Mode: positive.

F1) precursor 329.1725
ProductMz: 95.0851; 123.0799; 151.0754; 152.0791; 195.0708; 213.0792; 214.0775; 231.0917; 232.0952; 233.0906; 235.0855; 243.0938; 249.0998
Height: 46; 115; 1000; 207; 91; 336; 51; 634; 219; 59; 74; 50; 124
The ion is C18H26NaO4+. This ion alone may not settle the call. Much of the strong signal is not assigned to this ion. tR 5.5 min.

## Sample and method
Species: Mus musculus
Acquired on: impact
Run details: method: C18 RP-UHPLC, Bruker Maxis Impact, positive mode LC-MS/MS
